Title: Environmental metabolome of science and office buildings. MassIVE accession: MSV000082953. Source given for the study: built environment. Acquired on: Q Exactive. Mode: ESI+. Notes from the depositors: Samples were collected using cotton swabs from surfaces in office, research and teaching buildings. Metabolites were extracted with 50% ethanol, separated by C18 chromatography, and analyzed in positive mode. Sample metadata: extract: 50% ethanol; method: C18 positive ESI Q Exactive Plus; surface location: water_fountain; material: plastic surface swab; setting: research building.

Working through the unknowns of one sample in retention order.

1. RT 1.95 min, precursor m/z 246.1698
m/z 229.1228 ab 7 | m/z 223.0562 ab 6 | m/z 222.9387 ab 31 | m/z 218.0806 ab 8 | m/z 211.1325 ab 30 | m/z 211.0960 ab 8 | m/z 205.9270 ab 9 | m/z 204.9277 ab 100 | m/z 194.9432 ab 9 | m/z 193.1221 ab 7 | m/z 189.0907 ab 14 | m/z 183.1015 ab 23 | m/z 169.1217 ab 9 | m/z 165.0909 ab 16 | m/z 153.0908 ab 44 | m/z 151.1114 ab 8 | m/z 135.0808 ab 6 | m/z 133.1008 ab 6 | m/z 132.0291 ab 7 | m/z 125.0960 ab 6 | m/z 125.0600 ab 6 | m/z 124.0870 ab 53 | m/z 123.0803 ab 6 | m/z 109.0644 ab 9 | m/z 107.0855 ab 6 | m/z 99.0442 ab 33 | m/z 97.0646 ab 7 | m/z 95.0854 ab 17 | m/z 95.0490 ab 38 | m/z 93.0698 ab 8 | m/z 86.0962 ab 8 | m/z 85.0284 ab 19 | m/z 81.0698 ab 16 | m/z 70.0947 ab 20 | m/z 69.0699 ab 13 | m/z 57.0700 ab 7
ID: Ion C12H24NO4+, likely [M+NH4]+ of C12H20O4; structure open.
Peak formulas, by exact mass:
57.0700: C4H9+
69.0699: C5H9+
81.0698: C6H9+
85.0284: C4H5O2+
93.0698: C7H9+
95.0490: C6H7O+
95.0854: C7H11+
97.0646: C6H9O+
99.0442: C5H7O2+
107.0855: C8H11+
109.0644: C7H9O+
123.0803: C8H11O+
125.0600: C7H9O2+
125.0960: C8H13O+
133.1008: C10H13+
135.0808: C9H11O+
151.1114: C10H15O+
153.0908: C9H13O2+
165.0909: C10H13O2+
169.1217: C10H17O2+
183.1015: C10H15O3+
193.1221: C12H17O2+
211.1325: C12H19O3+

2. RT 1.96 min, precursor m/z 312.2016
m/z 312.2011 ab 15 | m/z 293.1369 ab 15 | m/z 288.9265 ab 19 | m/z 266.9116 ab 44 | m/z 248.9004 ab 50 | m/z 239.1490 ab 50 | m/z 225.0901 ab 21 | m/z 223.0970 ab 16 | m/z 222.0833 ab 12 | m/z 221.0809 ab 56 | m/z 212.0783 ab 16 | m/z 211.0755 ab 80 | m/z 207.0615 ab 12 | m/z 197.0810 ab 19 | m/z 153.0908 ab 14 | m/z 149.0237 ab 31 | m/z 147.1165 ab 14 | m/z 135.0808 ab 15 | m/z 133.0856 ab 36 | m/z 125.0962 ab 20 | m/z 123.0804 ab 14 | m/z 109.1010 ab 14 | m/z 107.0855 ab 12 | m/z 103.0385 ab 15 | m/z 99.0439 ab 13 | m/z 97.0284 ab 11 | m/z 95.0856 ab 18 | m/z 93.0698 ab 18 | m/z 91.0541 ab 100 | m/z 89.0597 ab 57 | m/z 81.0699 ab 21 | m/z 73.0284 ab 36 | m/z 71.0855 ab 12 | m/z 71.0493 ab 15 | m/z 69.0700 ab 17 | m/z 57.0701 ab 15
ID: Ion C13H30NO7+, likely [M+NH4]+ of C13H26O7; structure open. A better scan would help confirm this.
Peak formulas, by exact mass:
57.0701: C4H9+
69.0700: C5H9+
71.0493: C4H7O+
71.0855: C5H11+
73.0284: C3H5O2+
81.0699: C6H9+
89.0597: C4H9O2+
91.0541: C7H7+
93.0698: C7H9+
95.0856: C7H11+
97.0284: C5H5O2+
99.0439: C5H7O2+
103.0385: C4H7O3+
107.0855: C8H11+
109.1010: C8H13+
123.0804: C8H11O+
125.0962: C8H13O+
133.0856: C6H13O3+
135.0808: C9H11O+
147.1165: C11H15+
153.0908: C9H13O2+
239.1490: C10H23O6+
312.2011: C13H30NO7+ precursor

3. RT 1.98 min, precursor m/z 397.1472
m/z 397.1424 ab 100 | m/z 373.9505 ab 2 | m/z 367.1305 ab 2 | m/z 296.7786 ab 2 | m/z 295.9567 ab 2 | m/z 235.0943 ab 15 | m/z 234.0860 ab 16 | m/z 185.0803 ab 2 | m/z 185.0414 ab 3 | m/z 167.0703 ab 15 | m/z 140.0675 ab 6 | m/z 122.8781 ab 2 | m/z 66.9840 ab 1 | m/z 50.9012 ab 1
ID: Neutral losses: C6H10O5 to 235.0943. Small ions: 167.0703 C9H11O3+. Tentative formulas, best first: C17H26NaO9+ (56% of fragment height).

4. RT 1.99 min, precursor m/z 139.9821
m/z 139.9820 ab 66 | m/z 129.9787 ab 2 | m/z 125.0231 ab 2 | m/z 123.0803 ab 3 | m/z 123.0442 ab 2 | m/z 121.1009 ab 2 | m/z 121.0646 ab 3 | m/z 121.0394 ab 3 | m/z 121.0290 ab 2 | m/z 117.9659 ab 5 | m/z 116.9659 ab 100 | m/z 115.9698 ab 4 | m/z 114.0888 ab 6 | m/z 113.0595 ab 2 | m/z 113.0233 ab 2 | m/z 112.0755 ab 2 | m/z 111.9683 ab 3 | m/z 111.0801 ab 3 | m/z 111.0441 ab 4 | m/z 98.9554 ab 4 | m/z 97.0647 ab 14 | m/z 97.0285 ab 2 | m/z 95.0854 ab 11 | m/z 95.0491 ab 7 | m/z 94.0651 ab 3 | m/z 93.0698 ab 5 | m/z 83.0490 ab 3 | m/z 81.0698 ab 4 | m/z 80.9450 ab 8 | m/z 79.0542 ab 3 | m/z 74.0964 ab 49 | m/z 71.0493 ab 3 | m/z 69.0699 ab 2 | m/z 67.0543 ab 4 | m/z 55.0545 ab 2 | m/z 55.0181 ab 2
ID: No annotation.

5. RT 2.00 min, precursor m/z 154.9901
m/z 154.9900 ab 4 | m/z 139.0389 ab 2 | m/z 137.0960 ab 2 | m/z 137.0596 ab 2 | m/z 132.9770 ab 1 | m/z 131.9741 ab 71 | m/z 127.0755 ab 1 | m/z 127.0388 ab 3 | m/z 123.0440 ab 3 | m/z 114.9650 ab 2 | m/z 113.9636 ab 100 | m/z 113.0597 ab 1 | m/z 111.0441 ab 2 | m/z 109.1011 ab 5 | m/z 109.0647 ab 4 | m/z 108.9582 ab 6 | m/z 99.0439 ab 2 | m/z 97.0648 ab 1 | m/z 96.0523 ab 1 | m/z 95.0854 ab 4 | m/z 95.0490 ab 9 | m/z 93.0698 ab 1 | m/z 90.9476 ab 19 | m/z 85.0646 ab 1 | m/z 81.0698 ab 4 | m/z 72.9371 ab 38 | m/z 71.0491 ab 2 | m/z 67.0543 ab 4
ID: Reads as inorganic or metal-containing ion.

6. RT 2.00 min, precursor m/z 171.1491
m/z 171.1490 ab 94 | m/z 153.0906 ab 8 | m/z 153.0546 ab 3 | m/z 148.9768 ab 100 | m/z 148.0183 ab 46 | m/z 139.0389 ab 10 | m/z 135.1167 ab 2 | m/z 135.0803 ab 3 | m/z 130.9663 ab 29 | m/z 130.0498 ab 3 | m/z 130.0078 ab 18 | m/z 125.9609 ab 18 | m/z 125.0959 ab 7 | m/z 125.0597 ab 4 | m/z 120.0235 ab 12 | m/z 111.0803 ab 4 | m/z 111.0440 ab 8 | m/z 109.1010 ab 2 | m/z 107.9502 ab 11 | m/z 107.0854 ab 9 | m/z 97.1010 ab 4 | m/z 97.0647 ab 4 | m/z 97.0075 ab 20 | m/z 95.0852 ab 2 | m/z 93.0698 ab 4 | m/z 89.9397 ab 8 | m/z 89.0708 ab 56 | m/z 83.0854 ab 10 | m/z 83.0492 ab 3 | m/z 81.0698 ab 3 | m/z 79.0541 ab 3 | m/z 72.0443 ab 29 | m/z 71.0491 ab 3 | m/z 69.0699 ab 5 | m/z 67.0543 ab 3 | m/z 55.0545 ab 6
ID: Ion formula probably C9H19N2O+. Some main peaks are unassigned, so the spectrum may be mixed.

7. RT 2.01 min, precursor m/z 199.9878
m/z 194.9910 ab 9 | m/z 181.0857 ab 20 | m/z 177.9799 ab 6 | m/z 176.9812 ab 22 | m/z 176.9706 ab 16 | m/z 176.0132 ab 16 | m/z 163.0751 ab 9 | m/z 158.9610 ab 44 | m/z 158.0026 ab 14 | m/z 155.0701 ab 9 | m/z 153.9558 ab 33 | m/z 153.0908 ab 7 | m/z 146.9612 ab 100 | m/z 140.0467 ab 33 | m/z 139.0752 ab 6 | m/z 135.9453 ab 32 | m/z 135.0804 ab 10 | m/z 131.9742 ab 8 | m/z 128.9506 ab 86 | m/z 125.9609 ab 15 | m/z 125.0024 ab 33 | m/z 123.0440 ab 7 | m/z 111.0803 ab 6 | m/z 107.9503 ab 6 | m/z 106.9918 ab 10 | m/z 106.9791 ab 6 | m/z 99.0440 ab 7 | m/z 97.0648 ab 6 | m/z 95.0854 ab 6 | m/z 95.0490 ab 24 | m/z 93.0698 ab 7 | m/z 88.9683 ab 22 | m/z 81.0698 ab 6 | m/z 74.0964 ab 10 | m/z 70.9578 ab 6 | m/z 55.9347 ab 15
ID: Probably not a sample metabolite as such: iron adduct ion, FeC5H8N2O3+.

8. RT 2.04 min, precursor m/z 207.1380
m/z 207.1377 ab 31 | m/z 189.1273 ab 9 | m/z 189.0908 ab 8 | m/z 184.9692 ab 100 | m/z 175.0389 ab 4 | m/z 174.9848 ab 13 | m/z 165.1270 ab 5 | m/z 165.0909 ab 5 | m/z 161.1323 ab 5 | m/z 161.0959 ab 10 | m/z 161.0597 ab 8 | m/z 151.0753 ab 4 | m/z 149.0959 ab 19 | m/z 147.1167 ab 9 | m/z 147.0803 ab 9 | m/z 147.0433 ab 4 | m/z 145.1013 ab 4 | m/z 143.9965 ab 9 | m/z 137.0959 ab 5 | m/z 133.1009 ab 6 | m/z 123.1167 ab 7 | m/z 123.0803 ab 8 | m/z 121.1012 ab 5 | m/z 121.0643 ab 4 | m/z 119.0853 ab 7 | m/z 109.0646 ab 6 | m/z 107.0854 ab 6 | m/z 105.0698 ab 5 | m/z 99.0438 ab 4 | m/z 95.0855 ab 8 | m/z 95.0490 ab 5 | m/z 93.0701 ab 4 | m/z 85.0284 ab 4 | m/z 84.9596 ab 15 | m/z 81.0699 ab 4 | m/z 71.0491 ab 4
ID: The ion is C13H19O2+. A better scan would help confirm this. Some main peaks are unassigned, so the spectrum may be mixed.
